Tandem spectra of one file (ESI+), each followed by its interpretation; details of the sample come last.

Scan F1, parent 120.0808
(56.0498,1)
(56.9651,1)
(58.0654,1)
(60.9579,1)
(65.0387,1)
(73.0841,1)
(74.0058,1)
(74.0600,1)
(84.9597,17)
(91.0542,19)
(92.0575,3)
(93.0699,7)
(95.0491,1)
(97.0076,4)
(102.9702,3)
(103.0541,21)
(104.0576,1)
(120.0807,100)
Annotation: The ion is C8H10N+. This scan alone may not settle the call. (p = 0.98). Observed at 85 s.
Assigned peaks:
120.0807 = precursor
103.0541 = C8H7+ (loss of NH3)
93.0699 = C7H9+ (loss of HCN)
91.0542 = C7H7+ (loss of CH3N)
65.0387 = C5H5+ (loss of C3H5N)
56.0498 = C3H6N+ (loss of C5H4)

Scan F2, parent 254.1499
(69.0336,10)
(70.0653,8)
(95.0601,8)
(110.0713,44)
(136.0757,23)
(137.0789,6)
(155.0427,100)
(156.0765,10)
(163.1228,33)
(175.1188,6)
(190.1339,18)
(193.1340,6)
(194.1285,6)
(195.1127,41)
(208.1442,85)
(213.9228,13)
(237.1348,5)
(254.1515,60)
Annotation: Precursor loses CH2O2 to 208.1442, CH2O2 + H2O to 190.1339. Small ions: 163.1228 C10H15N2+, 156.0765 C6H10N3O2+, 136.0757 C8H10NO+, 110.0713 C5H8N3+, 95.0601 C5H7N2+, 70.0653 C4H8N+, 69.0336 C4H5O+. Commonly read as 136.0757 (tyrosine immonium), 110.0713 (histidine immonium), though other structures fit. Observed at 90 s.

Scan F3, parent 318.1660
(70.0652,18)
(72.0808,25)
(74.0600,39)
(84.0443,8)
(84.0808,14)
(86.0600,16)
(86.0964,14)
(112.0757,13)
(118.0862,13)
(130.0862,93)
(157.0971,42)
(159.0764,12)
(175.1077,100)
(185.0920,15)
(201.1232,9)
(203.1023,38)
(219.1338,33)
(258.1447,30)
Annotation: Tentative composition C13H24N3O6+. (p = 0.89). Observed at 126 s.
Assigned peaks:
258.1447 = C11H20N3O4+ (loss of C2H4O2)
219.1338 = C9H19N2O4+ (loss of C4H5NO2)
203.1023 = C8H15N2O4+
201.1232 = C9H17N2O3+
185.0920 = C8H13N2O3+
175.1077 = C7H15N2O3+
159.0764 = C6H11N2O3+
157.0971 = C7H13N2O2+
130.0862 = C6H12NO2+
118.0862 = C5H12NO2+
112.0757 = C6H10NO+
86.0964 = C5H12N+
86.0600 = C4H8NO+
84.0808 = C5H10N+
84.0443 = C4H6NO+
74.0600 = C3H8NO+
72.0808 = C4H10N+
70.0652 = C4H8N+
Ranked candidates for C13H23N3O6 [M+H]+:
Thr-Thr-Pro, CC(O)C(N)C(=O)NC(C(=O)N1CCCC1C(=O)O)C(C)O 15%
none of these 85%

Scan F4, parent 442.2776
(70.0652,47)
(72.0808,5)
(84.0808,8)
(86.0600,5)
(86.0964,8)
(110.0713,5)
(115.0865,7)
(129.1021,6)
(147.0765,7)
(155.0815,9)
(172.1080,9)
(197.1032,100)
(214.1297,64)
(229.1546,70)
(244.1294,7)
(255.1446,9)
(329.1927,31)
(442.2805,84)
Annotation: Small ions: 172.1080 C7H14N3O2+, 155.0815 C7H11N2O2+, 147.0765 C5H11N2O3+, 129.1021 C6H13N2O+, 115.0865 C5H11N2O+, 110.0713 C5H8N3+, 86.0964 C5H12N+, 84.0808 C5H10N+, 72.0808 C4H10N+, 70.0652 C4H8N+. Commonly read as 70.0652 (proline immonium), though other structures fit. Observed at 139 s.

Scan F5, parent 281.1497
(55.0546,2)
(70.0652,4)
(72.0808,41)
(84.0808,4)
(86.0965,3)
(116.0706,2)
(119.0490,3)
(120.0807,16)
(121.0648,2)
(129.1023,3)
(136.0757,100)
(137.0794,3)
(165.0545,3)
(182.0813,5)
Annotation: Tentatively Val-Tyr, CC(C)C(N)C(=O)NC(Cc1ccc(O)cc1)C(=O)O or a related isomer (C14H20N2O4, [M+H]+). (p = 0.68). Observed at 140 s.
Assigned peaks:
182.0813 = C9H12NO3+ (loss of C5H9NO)
136.0757 = C8H10NO+
120.0807 = C8H10N+
72.0808 = C4H10N+
70.0652 = C4H8N+
Ranked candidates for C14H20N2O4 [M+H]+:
Val-Tyr, CC(C)C(N)C(=O)NC(Cc1ccc(O)cc1)C(=O)O 22%
Tyrosyl-Valine, CC(C)C(NC(=O)C(N)Cc1ccc(O)cc1)C(=O)O 5%
none of these 73%

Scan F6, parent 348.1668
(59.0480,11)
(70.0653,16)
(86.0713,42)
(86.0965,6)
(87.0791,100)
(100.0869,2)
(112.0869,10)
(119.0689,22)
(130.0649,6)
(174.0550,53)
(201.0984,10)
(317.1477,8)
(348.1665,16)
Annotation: Candidate ion formulas, none certain: C16H22N5O4+ 0.53. If right, neutral C16H21N5O4, [M+H]+. Under C16H22N5O4+: main product ions: 201.0984 C7H13N4O3+, 174.0550 C10H8NO2+, 130.0649 C9H8N+, 112.0869 C5H10N3+, 86.0965 C5H12N+, 86.0713 C3H8N3+, 70.0653 C4H8N+. Observed at 207 s.

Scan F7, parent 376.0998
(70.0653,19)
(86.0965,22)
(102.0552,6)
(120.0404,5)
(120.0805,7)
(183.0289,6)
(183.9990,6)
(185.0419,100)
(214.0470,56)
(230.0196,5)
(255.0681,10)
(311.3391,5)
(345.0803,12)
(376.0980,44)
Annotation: Candidate ion formulas, none certain: C14H22N3O5S2+ 0.12. Precursor loses C6H10O5 to 214.0470. Small ions: 120.0805 C8H10N+, 102.0552 C4H8NO2+, 86.0965 C5H12N+, 70.0653 C4H8N+. Commonly read as 86.0965 (leucine or isoleucine immonium), 70.0653 (proline immonium), though other structures fit. Observed at 227 s.

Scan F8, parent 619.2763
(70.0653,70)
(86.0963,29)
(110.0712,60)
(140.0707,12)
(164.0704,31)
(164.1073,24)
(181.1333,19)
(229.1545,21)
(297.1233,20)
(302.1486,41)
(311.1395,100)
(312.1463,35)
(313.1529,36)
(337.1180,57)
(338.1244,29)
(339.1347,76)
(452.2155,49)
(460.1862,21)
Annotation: C33H39N4O8+; most likely C33H38N4O8 as [M+H]+. No structure assigned. This scan alone may not settle the call. (p = 0.90). Observed at 243 s.
Assigned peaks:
460.1862 = C26H26N3O5+
452.2155 = C22H32N2O8+•
339.1347 = C19H19N2O4+
338.1244 = C16H20NO7+
337.1180 = C19H17N2O4+
312.1463 = C18H20N2O3+•
311.1395 = C18H19N2O3+
297.1233 = C17H17N2O3+
229.1545 = C11H21N2O3+
181.1333 = C10H17N2O+
164.1073 = C10H14NO+
164.0704 = C9H10NO2+
140.0707 = C7H10NO2+
110.0712 = C5H8N3+
86.0963 = C5H12N+
70.0653 = C4H8N+

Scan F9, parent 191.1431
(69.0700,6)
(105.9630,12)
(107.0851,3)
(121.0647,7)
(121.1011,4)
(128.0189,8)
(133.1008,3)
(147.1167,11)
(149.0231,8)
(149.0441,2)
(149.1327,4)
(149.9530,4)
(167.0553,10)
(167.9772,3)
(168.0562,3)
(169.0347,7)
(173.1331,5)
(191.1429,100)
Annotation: The ion is C13H19O+. Observed at 243 s.

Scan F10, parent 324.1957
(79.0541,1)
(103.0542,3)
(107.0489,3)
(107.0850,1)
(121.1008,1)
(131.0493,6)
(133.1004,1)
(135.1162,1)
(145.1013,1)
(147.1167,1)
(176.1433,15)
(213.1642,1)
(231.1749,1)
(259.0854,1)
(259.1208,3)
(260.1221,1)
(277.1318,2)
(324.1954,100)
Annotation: The ion is C21H26NO2+. This scan alone may not settle the call. (p = 0.97). Observed at 292 s.
Assigned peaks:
324.1954 = precursor
231.1749 = C16H23O+ (loss of C5H3NO)
213.1642 = C16H21+
176.1433 = C12H18N+
147.1167 = C11H15+
145.1013 = C11H13+
135.1162 = C10H15+
133.1004 = C10H13+
131.0493 = C9H7O+
121.1008 = C9H13+
107.0850 = C8H11+
107.0489 = C7H7O+
103.0542 = C8H7+
79.0541 = C6H7+

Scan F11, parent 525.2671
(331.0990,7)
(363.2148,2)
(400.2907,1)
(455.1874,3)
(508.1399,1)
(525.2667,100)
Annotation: Tentative composition C25H42NaO10+. (p = 0.59). Observed at 301 s.
Assigned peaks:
525.2667 = precursor
455.1874 = C20H32NaO10+ (loss of C5H10)
363.2148 = C19H32NaO5+
331.0990 = C12H20NaO9+

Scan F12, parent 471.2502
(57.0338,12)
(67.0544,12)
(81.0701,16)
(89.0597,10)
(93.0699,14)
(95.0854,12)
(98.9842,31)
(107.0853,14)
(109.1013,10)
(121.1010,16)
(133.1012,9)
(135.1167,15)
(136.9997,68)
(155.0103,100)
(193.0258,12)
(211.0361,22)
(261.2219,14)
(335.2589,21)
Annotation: Tentative composition C24H40O7P+. (p = 0.56). Observed at 426 s.
Assigned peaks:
335.2589 = C21H35O3+
261.2219 = C18H29O+
211.0361 = C6H12O6P+
193.0258 = C6H10O5P+
155.0103 = C3H8O5P+
136.9997 = C3H6O4P+
135.1167 = C10H15+
133.1012 = C10H13+
121.1010 = C9H13+
109.1013 = C8H13+
107.0853 = C8H11+
98.9842 = H4O4P+
95.0854 = C7H11+
93.0699 = C7H9+
81.0701 = C6H9+
67.0544 = C5H7+
57.0338 = C3H5O+

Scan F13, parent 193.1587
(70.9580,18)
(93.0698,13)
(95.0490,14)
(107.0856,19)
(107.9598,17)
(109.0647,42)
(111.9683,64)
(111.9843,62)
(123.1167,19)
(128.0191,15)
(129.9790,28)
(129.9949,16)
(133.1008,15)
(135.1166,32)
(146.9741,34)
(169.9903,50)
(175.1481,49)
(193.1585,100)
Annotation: Tentative composition C13H21O+. Some main peaks are unassigned, so the spectrum may be mixed. Observed at 430 s.

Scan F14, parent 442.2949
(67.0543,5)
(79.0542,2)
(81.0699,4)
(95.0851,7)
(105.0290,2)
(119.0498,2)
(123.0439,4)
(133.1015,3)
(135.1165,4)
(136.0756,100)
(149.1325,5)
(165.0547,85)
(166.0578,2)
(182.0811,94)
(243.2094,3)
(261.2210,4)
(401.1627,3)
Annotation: C27H40NO4+; most likely C27H39NO4 as [M+H]+. No structure assigned. Class: Carboxylic acids and derivatives. (p = 0.97). Observed at 440 s.
Assigned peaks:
261.2210 = C18H29O+
182.0811 = C9H12NO3+
165.0547 = C9H9O3+
149.1325 = C11H17+
136.0756 = C8H10NO+
95.0851 = C7H11+
81.0699 = C6H9+
67.0543 = C5H7+

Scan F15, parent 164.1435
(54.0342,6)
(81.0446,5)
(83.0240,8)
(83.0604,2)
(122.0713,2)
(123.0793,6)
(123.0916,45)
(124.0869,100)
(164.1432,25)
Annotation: Small ions: 54.0342 C3H4N+. Observed at 581 s.

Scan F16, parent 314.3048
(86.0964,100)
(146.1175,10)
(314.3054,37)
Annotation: Tentative composition C19H40NO2+. (p = 0.78). Observed at 713 s.
Assigned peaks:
314.3054 = precursor
146.1175 = C7H16NO2+
86.0964 = C5H12N+
Ranked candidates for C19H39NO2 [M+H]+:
dodecyl 3-(diethylamino)propanoate, CCCCCCCCCCCCOC(=O)CCN(CC)CC 25%
none of these 75%

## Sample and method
Source given for the study: Mammalia
MS platform: Q Exactive
Preparation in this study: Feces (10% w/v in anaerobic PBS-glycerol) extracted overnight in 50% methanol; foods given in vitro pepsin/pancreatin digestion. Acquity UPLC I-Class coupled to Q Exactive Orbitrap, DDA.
Extract: 50% methanol
Material: in vitro digested food
Method: LC-MS/MS, Q Exactive, DDA
Study: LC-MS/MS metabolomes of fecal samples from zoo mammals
Tags: Feces
